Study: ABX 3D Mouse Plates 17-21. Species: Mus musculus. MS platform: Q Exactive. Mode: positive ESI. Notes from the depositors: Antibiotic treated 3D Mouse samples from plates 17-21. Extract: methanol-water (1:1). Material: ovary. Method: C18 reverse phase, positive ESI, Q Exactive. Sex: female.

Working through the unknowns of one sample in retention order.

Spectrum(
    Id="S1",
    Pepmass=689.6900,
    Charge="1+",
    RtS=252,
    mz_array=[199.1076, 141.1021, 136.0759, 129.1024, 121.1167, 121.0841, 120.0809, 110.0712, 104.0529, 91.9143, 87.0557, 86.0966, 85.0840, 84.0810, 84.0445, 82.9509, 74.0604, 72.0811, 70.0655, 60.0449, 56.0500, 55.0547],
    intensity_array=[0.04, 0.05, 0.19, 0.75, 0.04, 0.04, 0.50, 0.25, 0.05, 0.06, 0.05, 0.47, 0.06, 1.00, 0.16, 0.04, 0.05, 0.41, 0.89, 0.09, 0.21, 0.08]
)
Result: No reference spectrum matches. Ranked ion formulas (unconfirmed): C45H89N2O2+ 0.18. Low-mass fragments fit 141.1021 C7H13N2O+, 136.0759 C8H10NO+, 129.1024 C6H13N2O+, 120.0809 C8H10N+, 110.0712 C5H8N3+, 86.0966 C5H12N+, 84.0810 C5H10N+, 84.0445 C4H6NO+, 72.0811 C4H10N+, 70.0655 C4H8N+, 60.0449 C2H6NO+, 56.0500 C3H6N+, 55.0547 C4H7+.

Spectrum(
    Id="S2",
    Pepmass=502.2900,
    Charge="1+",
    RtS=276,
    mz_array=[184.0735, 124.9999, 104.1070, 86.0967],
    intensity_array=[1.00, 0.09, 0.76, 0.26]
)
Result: Best ion formula, uncertain: C25H45NO7P+. (p = 0.55).
Assigned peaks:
184.0735 C5H15NO4P+
124.9999 C2H6O4P+
104.1070 C5H14NO+
86.0967 C5H12N+

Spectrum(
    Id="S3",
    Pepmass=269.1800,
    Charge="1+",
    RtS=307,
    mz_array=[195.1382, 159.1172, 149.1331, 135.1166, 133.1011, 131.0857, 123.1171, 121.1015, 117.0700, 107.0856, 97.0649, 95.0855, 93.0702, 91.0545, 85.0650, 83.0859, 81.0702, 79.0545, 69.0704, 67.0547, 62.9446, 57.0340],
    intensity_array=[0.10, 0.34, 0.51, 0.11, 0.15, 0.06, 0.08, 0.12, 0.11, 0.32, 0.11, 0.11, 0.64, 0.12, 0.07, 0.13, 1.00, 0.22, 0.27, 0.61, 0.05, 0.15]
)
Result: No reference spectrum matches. No formula scored well. Low-mass fragments fit 149.1331 C11H17+, 123.1171 C9H15+, 121.1015 C9H13+, 93.0702 C7H9+, 91.0545 C7H7+, 83.0859 C6H11+, 81.0702 C6H9+, 79.0545 C6H7+, 69.0704 C5H9+, 67.0547 C5H7+, 57.0340 C3H5O+.

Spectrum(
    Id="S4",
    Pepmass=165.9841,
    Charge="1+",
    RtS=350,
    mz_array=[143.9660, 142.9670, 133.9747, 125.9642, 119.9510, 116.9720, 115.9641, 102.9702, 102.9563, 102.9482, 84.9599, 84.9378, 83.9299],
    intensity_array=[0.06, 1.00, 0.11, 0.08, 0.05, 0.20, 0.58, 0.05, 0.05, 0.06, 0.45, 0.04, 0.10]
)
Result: Reads as inorganic or metal-containing ion. (p = 0.80)

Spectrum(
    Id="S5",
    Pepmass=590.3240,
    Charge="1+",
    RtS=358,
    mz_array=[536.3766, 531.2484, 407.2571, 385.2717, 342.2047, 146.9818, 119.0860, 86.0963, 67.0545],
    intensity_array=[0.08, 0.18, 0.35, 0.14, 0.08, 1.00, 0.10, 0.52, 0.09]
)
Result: Tentatively the lipid LPC 22:6 (C30H50NO7P, [M+Na]+). (p = 0.58).
Assigned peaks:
531.2484 C27H41NaO7P+ loss of C3H9N
146.9818 C2H5NaO4P+
119.0860 C9H11+
86.0963 C5H12N+
67.0545 C5H7+

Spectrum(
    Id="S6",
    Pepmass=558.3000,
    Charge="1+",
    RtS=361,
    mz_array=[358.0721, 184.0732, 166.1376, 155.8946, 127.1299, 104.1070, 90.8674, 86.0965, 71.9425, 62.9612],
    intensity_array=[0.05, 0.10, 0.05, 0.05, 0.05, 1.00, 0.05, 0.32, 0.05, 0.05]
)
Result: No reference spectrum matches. No formula scored well. Low-mass fragments fit 104.1070 C5H14NO+, 86.0965 C5H12N+.

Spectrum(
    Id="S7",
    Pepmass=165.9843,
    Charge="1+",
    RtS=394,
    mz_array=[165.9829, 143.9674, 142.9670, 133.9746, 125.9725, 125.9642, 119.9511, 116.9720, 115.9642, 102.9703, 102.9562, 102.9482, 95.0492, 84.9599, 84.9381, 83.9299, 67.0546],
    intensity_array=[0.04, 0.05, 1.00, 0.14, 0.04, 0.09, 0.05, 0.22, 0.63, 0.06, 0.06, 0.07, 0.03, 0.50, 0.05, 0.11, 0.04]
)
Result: Reads as inorganic or metal-containing ion. (p = 0.80)

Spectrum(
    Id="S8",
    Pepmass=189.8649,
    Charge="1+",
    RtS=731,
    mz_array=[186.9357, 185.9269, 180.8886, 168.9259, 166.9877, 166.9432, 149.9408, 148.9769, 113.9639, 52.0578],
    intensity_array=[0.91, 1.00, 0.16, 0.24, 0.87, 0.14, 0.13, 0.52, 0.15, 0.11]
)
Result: Reads as inorganic or metal-containing ion. (p = 0.80)
